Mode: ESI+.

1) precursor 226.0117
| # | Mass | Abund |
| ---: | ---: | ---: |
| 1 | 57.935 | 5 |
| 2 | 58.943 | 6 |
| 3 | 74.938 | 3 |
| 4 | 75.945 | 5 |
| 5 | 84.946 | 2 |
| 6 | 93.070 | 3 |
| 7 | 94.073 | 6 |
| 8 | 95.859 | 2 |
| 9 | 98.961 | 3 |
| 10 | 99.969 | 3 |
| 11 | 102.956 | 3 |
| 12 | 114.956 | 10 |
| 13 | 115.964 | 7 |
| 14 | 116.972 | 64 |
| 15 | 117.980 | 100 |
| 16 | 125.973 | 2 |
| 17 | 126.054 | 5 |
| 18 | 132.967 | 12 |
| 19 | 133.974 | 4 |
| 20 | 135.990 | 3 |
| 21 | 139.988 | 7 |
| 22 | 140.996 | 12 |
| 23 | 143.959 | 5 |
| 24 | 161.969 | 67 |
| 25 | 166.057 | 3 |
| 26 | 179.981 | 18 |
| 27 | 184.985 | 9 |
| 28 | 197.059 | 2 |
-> Likely inorganic or metal-containing ion. Estimated probability 0.80. Elutes at 8.2 min.

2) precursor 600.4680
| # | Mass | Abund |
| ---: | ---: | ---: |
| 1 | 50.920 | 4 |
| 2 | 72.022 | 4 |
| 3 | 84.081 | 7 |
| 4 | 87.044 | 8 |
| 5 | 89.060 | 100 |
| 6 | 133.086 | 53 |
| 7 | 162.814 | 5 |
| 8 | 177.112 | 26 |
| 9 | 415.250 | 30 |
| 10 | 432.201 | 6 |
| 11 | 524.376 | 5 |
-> [M+NH4]+ of C30H62O10; probably Polidocanol, CCCCCCCCCCCCOCCOCCOCCOCCOCCOCCOCCOCCOCCO or a near isomer. Estimated probability 0.84. Elutes at 8.1 min.
Ranked candidates for C30H62O10 [M+NH4]+: Polidocanol, CCCCCCCCCCCCOCCOCCOCCOCCOCCOCCOCCOCCOCCO: 0.84; not listed: 0.16
Peak assignments: 87.044: C4H7O2+; 89.060: C4H9O2+; 133.086: C6H13O3+; 177.112: C8H17O4+

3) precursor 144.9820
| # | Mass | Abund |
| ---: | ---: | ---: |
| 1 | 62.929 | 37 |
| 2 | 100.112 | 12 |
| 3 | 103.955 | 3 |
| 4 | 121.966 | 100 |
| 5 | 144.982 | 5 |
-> Likely inorganic or metal-containing ion. This scan alone may not settle the call. Estimated probability 0.78. Elutes at 8.0 min.

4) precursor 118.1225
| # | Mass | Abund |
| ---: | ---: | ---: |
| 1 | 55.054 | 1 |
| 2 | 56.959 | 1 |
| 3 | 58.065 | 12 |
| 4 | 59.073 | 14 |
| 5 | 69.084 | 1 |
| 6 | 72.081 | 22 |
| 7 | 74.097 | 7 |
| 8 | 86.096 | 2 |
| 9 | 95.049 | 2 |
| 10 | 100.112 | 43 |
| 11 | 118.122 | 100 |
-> Tentatively N,N-Diethylethanolamine, CCN(CC)CCO (C6H15NO, [M+H]+). Estimated probability 0.60. Elutes at 8.3 min.
Ranked candidates for C6H15NO [M+H]+: N,N-Diethylethanolamine, CCN(CC)CCO: 0.60; not listed: 0.40
Peak assignments: 58.065: C3H8N+ (loss of C3H8O); 72.081: C4H10N+ (loss of C2H6O); 74.097: C4H12N+ (loss of C2H4O); 86.096: C5H12N+ (loss of CH4O); 100.112: C6H14N+ (loss of H2O); 118.122: C6H16NO+ (precursor)

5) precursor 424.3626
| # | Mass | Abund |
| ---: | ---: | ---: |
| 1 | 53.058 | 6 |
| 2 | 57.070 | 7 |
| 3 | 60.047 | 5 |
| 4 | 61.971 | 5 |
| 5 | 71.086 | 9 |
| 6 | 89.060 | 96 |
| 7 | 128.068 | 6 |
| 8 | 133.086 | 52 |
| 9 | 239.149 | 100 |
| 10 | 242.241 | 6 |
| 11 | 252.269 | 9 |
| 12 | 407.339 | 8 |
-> [M+NH4]+ of C22H46O6; probably Laureth-5, CCCCCCCCCCCCOCCOCCOCCOCCOCCO or a near isomer. Class: Organooxygen compounds. Estimated probability 0.75. Elutes at 8.1 min.
Ranked candidates for C22H46O6 [M+NH4]+: Laureth-5, CCCCCCCCCCCCOCCOCCOCCOCCOCCO: 0.47; CCCCCCCCCCC(C)OCCOCCOCCOCCOCCO: 0.17; CCCCCCCCCC(CC)OCCOCCOCCOCCOCCO: 0.09; CCCCCCCC(CCCC)OCCOCCOCCOCCOCCO: 0.04; not listed: 0.23
Peak assignments: 57.070: C4H9+; 71.086: C5H11+; 239.149: C10H23O6+ (loss of C12H27N)

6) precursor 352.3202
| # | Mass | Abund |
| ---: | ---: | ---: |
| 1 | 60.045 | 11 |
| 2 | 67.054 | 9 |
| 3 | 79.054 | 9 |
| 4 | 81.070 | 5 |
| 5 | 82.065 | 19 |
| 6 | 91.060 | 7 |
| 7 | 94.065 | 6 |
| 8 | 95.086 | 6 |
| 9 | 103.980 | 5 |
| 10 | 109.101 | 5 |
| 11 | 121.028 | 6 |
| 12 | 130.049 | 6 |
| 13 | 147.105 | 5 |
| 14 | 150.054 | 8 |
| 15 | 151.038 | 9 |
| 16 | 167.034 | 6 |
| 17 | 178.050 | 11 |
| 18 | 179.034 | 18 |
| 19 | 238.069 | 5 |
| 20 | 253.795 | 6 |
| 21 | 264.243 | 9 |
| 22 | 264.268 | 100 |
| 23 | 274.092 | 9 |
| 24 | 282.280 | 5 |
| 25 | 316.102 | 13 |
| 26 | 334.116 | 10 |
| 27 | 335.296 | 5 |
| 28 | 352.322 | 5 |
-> Probably Cer 22:1;O2, C22H43NO3, as [M+H-H2O]+. Estimated probability 0.72. Elutes at 8.3 min.
Peak assignments: 60.045: C2H6NO+; 67.054: C5H7+; 79.054: C6H7+; 81.070: C6H9+; 82.065: C5H8N+; 94.065: C6H8N+; 95.086: C7H11+; 109.101: C8H13+; 264.268: C18H34N+ (loss of C4H8O2); 282.280: C18H36NO+ (loss of C4H6O); 352.322: C22H42NO2+ (precursor)

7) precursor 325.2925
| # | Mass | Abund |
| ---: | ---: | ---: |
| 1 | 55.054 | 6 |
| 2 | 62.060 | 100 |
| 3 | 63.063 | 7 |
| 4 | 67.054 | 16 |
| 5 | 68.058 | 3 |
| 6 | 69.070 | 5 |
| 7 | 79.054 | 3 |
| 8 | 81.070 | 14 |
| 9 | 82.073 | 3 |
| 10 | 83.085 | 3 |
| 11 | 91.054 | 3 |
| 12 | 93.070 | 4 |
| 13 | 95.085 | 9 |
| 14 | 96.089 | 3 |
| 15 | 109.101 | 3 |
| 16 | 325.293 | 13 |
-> A weak lead: Cer 20:1;O2, C20H39NO3, [M+H-H2O]+. What was isolated is the M+1 isotope of that ion. Estimated probability 0.56. Elutes at 8.0 min.

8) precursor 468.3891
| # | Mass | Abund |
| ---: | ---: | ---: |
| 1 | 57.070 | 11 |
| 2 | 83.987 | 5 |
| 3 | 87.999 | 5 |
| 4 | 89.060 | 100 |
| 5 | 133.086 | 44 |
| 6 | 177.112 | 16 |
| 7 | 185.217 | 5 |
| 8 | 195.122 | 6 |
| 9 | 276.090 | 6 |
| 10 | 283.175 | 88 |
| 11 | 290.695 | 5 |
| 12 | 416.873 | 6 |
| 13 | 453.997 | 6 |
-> Likely formula C24H50O7 ([M+NH4]+, ion C24H54NO7+). Estimated probability 0.88. Elutes at 8.1 min.
Ranked candidates for C24H50O7 [M+NH4]+: Hexaethylene glycol monododecyl ether, CCCCCCCCCCCCOCCOCCOCCOCCOCCOCCO: 0.15; CCCCCCCCCCC(C)OCCOCCOCCOCCOCCOCCO (in silico): 0.05; CCCCCCCC(CCCC)OCCOCCOCCOCCOCCOCCO: 0.04; not listed: 0.76
Peak assignments: 57.070: C4H9+; 195.122: C8H19O5+; 283.175: C12H27O7+ (loss of C12H27N)

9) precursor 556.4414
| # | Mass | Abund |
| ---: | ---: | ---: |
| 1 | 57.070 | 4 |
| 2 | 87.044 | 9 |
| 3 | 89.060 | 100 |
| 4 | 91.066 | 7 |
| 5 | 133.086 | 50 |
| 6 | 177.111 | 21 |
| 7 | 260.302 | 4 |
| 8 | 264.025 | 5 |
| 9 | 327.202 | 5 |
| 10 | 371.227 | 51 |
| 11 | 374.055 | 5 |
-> [M+NH4]+ of C28H58O9; probably Octaethylene glycol monododecyl ether, CCCCCCCCCCCCOCCOCCOCCOCCOCCOCCOCCOCCO or a near isomer. Estimated probability 0.74. Elutes at 8.1 min.
Ranked candidates for C28H58O9 [M+NH4]+: Octaethylene glycol monododecyl ether, CCCCCCCCCCCCOCCOCCOCCOCCOCCOCCOCCOCCO: 0.74; not listed: 0.26
Peak assignments: 87.044: C4H7O2+; 89.060: C4H9O2+; 133.086: C6H13O3+; 177.111: C8H17O4+; 327.202: C14H31O8+; 371.227: C16H35O9+ (loss of C12H27N)

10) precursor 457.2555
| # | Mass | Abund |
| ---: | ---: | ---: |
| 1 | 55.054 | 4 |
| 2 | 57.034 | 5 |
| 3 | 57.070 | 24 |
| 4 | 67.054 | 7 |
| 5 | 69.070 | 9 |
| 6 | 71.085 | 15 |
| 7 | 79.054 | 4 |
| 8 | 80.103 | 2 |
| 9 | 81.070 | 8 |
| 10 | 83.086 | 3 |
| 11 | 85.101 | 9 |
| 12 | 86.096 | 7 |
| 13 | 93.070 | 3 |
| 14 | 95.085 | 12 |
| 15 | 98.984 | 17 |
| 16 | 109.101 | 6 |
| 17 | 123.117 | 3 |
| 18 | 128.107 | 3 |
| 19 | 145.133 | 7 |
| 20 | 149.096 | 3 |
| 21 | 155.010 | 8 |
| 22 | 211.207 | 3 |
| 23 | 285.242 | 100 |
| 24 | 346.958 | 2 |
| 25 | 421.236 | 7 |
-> A weak lead: LPG 14:0, C20H41O9P, [M+H]+. Estimated probability 0.67. Elutes at 8.1 min.
Peak assignments: 55.054: C4H7+; 57.034: C3H5O+; 57.070: C4H9+; 67.054: C5H7+; 69.070: C5H9+; 71.085: C5H11+; 81.070: C6H9+; 85.101: C6H13+; 95.085: C7H11+; 98.984: H4O4P+; 109.101: C8H13+; 155.010: C3H8O5P+; 285.242: C17H33O3+ (loss of C3H9O6P); 421.236: C20H38O7P+ (loss of 2 H2O)

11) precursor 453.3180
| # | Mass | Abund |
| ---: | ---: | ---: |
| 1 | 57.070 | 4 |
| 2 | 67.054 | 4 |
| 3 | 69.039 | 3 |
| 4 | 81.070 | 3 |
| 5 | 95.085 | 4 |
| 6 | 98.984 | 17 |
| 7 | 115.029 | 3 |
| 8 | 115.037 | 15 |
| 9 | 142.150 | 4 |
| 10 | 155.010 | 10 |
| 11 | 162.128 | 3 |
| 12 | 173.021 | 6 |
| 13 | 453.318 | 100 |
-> Tentatively Sorbitan stearate, CCCCCCCCCCCCCCCCCC(=O)OCC(O)C1OCC(O)C1O or a related isomer (C24H46O6, [M+Na]+). This scan alone may not settle the call. Estimated probability 0.53. Elutes at 8.3 min.
Ranked candidates for C24H46O6 [M+Na]+: Sorbitan stearate, CCCCCCCCCCCCCCCCCC(=O)OCC(O)C1OCC(O)C1O: 0.53; Diglyceryl monooleate, CCCCCCCCC=CCCCCCCCC(=O)OCC(O)COCC(O)CO: 0.03; not listed: 0.44
Peak assignments: 57.070: C4H9+; 67.054: C5H7+; 81.070: C6H9+; 95.085: C7H11+; 115.037: C3H8NaO3+; 453.318: C24H46NaO6+ (precursor)

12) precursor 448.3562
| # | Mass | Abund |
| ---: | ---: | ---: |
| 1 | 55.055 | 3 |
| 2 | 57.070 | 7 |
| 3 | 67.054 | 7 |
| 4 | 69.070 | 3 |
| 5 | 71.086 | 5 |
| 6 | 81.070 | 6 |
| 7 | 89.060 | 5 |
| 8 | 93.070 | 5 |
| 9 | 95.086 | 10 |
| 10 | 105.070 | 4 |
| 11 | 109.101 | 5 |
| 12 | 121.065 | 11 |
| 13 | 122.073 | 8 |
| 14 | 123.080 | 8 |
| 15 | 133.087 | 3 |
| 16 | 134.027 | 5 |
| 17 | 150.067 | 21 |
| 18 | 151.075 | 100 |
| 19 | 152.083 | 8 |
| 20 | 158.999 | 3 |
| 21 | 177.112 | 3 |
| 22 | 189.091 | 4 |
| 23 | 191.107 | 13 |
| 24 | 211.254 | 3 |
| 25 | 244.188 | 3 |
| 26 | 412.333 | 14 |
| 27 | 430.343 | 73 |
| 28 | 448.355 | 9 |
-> Tentative formulas, best first: C24H51NO4P+ 0.16. Low-mass fragments fit 123.080 C8H11O+, 121.065 C8H9O+, 95.086 C7H11+, 89.060 C4H9O2+, 81.070 C6H9+, 67.054 C5H7+, 57.070 C4H9+. Elutes at 8.3 min.

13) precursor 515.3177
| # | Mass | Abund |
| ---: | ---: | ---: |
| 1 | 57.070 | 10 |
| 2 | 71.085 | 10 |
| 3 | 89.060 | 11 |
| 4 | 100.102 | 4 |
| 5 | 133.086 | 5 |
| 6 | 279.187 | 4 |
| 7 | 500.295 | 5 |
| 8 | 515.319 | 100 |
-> Likely formula C25H48O9 ([M+Na]+, ion C25H48NaO9+). Another ion of the same compound would help confirm this. Estimated probability 0.81. Elutes at 8.0 min.
Peak assignments: 57.070: C4H9+; 71.085: C5H11+; 89.060: C4H9O2+; 133.086: C6H13O3+; 515.319: C25H48NaO9+ (precursor)

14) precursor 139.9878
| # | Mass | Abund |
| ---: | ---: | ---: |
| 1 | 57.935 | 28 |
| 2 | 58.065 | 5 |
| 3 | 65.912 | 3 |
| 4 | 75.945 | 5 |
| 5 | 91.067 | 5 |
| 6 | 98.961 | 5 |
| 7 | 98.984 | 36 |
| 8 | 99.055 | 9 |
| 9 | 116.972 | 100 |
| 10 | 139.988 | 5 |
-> Likely inorganic or metal-containing ion. Estimated probability 0.80. Elutes at 8.0 min.

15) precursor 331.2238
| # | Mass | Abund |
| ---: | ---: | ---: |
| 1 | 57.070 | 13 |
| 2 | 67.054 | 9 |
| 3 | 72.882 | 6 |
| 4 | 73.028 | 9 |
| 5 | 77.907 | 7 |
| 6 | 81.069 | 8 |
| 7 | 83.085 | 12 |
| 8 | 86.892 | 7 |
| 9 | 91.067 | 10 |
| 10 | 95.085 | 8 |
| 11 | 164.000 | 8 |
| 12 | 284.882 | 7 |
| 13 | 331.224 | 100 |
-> A weak lead: FA 18:3;O methyl ester, C19H32O3, [M+Na]+. Another ion of the same compound would help confirm this. Estimated probability 0.60. Elutes at 8.2 min.
Peak assignments: 57.070: C4H9+; 67.054: C5H7+; 73.028: C3H5O2+; 81.069: C6H9+; 83.085: C6H11+; 95.085: C7H11+; 331.224: C19H32NaO3+ (precursor)

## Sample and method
Organism: Mus musculus
Acquired on: Q Exactive
Material: feces
Extract: 70% methanol
Genotype: heterozygous Baat knockout
Data set: BAAT knockout mouse metabolome
